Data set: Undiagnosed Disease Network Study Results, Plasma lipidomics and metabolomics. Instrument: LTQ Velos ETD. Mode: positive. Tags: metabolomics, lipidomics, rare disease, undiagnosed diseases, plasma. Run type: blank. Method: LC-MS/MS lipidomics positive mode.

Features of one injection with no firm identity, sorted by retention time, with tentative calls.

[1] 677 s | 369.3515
{"msms": {"95.085": [4.2, "C7H11+"],"97.101": [1.8, "C7H13+"],"109.101": [5.7, "C8H13+"],"111.117": [1.8, "C8H15+"],"121.101": [3.0, "C9H13+"],"123.117": [3.7, "C9H15+"],"128.954": 25.0,"133.101": [2.5, "C10H13+"],"135.117": [9.1, "C10H15+"],"137.132": [2.0, "C10H17+"],"147.117": [11.7, "C11H15+"],"149.132": [4.7, "C11H17+"],"161.133": [14.1, "C12H17+"],"163.148": [2.5, "C12H19+"],"175.148": [7.3, "C13H19+"],"189.164": [4.8, "C14H21+"],"193.195": [1.6, "C14H25+"],"201.164": [2.2, "C15H21+"],"202.921": 1.6,"203.180": [4.7, "C15H23+"],"205.195": [2.7, "C15H25+"],"215.179": [5.4, "C16H23+"],"217.195": [2.4, "C16H25+"],"219.211": [2.1, "C16H27+"],"229.195": [3.6, "C17H25+"],"233.227": [4.7, "C17H29+"],"243.211": [5.1, "C18H27+"],"245.227": [1.7, "C18H29+"],"247.242": [2.4, "C18H31+"],"257.227": [4.8, "C19H29+"],"259.242": [5.3, "C19H31+"],"273.258": [3.1, "C20H33+ (loss of C7H12)"],"287.274": [3.9, "C21H35+ (loss of C6H10)"],"324.326": 2.3,"327.078": 1.8,"369.352": [100.0, "precursor"]}}
Annotation: Tentatively Cholesterol, CC(C)CCCC(C)C1CCC2C3CC=C4CC(O)CCC4(C)C3CCC12C (C27H46O, [M+H-H2O]+).
Ranked candidates for C27H46O [M+H-H2O]+: Cholesterol, CC(C)CCCC(C)C1CCC2C3CC=C4CC(O)CCC4(C)C3CCC12C, p=0.60 | none of these, p=0.40

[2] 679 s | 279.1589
{"msms": {"149.023": [100.0, "C8H5O3+"],"220.971": 5.2,"262.182": 3.4}}
Annotation: Likely formula C16H22O4 ([M+H]+, ion C16H23O4+). A better scan would help confirm this.
Ranked candidates for C16H22O4 [M+H]+: Diisobutyl phthalate, CC(C)COC(=O)c1ccccc1C(=O)OCC(C)C, p=0.30 | Dibutyl phthalate, CCCCOC(=O)c1ccccc1C(=O)OCCCC, p=0.06 | Octyl hydrogen phthalate, CCCCCCCCOC(=O)c1ccccc1C(=O)O, p=0.05 | none of these, p=0.59

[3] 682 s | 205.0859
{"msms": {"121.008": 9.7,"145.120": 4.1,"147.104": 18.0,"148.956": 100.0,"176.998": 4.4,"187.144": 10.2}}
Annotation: Tentative composition C12H13O3+. A better scan would help confirm this. Much of the strong signal is not assigned to this ion.

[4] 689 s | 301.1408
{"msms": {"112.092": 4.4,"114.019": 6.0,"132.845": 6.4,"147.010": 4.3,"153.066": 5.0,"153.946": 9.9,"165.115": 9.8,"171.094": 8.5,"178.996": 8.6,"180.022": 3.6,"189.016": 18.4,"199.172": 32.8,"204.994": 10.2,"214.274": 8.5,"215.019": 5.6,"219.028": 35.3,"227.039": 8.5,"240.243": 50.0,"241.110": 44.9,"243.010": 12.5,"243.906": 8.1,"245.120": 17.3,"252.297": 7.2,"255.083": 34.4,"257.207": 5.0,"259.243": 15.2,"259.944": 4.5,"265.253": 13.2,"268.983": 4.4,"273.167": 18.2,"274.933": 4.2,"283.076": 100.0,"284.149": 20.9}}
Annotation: Composition C16H22NaO4+; not identified further. A better scan would help confirm this. Much of the strong signal is not assigned to this ion.

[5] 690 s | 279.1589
{"msms": {"149.023": [100.0, "C8H5O3+"],"220.972": 6.1,"262.179": 3.1}}
Annotation: Likely formula C16H22O4 ([M+H]+, ion C16H23O4+). Likely class: Benzene and substituted derivatives.
Ranked candidates for C16H22O4 [M+H]+: Dibutyl phthalate, CCCCOC(=O)c1ccccc1C(=O)OCCCC, p=0.30 | Diisobutyl phthalate, CC(C)COC(=O)c1ccccc1C(=O)OCC(C)C, p=0.11 | MEHP, CCCCC(CC)COC(=O)c1ccccc1C(=O)O, p=0.07 | Octyl hydrogen phthalate, CCCCCCCCOC(=O)c1ccccc1C(=O)O, p=0.05 | none of these, p=0.47

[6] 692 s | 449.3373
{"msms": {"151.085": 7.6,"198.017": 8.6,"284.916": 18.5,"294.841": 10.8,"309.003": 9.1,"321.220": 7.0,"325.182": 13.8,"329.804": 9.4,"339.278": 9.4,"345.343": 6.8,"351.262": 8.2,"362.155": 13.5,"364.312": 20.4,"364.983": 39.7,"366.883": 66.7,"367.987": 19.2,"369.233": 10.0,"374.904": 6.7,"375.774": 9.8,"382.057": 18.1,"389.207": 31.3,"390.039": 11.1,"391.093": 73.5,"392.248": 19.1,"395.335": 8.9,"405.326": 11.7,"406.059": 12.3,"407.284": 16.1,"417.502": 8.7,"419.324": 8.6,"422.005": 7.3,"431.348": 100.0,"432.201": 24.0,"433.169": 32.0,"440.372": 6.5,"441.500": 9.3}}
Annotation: Tentative composition C26H45N2O4+. A better scan would help confirm this. Much of the strong signal is not assigned to this ion.

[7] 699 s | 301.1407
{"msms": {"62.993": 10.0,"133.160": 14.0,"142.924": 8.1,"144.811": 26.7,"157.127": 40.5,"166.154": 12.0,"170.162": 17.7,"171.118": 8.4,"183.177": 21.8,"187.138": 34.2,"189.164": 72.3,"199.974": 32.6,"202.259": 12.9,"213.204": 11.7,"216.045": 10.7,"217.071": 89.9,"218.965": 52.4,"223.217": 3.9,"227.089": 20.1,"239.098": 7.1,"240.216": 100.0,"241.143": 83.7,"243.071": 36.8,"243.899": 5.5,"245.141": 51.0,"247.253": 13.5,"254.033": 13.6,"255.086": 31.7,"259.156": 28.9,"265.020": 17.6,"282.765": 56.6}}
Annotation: Composition C16H22NaO4+; not identified further. A better scan would help confirm this. Much of the strong signal is not assigned to this ion.

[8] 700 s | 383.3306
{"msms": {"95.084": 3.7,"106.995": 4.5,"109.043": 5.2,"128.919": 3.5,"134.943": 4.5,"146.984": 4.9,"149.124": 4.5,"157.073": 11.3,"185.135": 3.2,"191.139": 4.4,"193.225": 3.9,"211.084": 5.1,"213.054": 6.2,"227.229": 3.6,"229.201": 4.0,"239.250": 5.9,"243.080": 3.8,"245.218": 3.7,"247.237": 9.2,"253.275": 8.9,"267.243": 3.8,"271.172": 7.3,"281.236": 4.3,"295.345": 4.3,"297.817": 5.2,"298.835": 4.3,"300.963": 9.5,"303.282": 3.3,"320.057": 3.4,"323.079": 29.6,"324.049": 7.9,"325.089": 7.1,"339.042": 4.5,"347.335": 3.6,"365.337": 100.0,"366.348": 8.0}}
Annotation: Tentative composition C27H43O+. A better scan would help confirm this. Much of the strong signal is not assigned to this ion.

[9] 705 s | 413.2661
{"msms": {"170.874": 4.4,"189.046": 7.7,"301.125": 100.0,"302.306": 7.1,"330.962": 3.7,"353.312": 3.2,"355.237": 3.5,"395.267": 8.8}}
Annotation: Tentative composition C24H38NaO4+. A better scan would help confirm this.

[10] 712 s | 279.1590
{"msms": {"149.023": [100.0, "C8H5O3+"],"220.971": 5.1}}
Annotation: Likely formula C16H22O4 ([M+H]+, ion C16H23O4+).
Ranked candidates for C16H22O4 [M+H]+: Dibutyl phthalate, CCCCOC(=O)c1ccccc1C(=O)OCCCC, p=0.30 | Diisobutyl phthalate, CC(C)COC(=O)c1ccccc1C(=O)OCC(C)C, p=0.11 | MEHP, CCCCC(CC)COC(=O)c1ccccc1C(=O)O, p=0.07 | Octyl hydrogen phthalate, CCCCCCCCOC(=O)c1ccccc1C(=O)O, p=0.05 | none of these, p=0.47

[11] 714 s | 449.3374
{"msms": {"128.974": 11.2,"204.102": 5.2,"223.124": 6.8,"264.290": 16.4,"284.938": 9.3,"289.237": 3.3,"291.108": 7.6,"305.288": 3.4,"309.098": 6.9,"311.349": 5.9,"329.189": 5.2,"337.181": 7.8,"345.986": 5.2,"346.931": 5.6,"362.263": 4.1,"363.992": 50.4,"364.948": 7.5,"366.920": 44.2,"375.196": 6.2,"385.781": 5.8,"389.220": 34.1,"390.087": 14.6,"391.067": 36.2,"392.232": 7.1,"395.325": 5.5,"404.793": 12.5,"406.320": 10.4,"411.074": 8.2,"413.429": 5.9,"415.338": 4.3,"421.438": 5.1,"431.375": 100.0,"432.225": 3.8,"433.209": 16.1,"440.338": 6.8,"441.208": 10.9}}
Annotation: Tentative composition C26H45N2O4+. A better scan would help confirm this. Much of the strong signal is not assigned to this ion.

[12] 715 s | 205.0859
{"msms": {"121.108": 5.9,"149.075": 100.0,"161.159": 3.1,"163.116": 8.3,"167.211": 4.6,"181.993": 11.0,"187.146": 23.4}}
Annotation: Tentative composition C12H13O3+. A better scan would help confirm this. Much of the strong signal is not assigned to this ion.

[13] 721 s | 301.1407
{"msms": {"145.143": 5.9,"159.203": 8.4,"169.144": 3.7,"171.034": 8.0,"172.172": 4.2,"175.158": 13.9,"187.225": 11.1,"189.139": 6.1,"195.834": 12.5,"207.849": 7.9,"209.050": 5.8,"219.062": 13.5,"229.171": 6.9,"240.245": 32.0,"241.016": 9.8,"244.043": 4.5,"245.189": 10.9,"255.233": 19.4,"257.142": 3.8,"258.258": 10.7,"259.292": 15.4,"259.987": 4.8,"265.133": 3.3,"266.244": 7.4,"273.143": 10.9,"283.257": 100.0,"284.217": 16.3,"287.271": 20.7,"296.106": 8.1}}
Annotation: Composition C16H22NaO4+; not identified further. A better scan would help confirm this. Much of the strong signal is not assigned to this ion.

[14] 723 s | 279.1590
{"msms": {"149.023": [100.0, "C8H5O3+"],"220.970": 5.4}}
Annotation: Likely formula C16H22O4 ([M+H]+, ion C16H23O4+). Likely class: Benzene and substituted derivatives.
Ranked candidates for C16H22O4 [M+H]+: Dibutyl phthalate, CCCCOC(=O)c1ccccc1C(=O)OCCCC, p=0.27 | Diisobutyl phthalate, CC(C)COC(=O)c1ccccc1C(=O)OCC(C)C, p=0.06 | Octyl hydrogen phthalate, CCCCCCCCOC(=O)c1ccccc1C(=O)O, p=0.05 | none of these, p=0.62

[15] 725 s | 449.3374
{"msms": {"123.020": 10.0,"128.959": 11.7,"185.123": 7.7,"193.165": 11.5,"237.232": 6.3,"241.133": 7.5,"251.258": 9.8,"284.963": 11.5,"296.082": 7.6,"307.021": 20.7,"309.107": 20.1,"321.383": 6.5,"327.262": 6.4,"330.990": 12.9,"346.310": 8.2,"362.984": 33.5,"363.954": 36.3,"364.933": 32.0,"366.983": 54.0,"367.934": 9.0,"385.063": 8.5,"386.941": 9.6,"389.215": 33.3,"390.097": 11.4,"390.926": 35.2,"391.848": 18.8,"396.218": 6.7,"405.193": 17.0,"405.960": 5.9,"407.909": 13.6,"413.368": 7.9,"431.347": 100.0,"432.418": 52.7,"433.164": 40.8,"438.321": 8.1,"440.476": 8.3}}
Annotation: Tentative composition C26H45N2O4+. A better scan would help confirm this. Much of the strong signal is not assigned to this ion.

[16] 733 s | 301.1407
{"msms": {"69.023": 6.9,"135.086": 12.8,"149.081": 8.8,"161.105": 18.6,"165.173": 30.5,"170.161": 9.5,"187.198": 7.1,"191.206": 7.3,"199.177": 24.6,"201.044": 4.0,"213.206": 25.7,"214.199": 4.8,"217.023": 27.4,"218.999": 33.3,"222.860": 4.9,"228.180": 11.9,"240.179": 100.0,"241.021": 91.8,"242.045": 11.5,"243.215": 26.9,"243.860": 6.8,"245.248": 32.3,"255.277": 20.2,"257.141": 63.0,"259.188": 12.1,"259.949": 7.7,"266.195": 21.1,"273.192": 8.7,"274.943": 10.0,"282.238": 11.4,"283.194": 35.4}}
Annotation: Composition C16H22NaO4+; not identified further. A better scan would help confirm this. Much of the strong signal is not assigned to this ion.
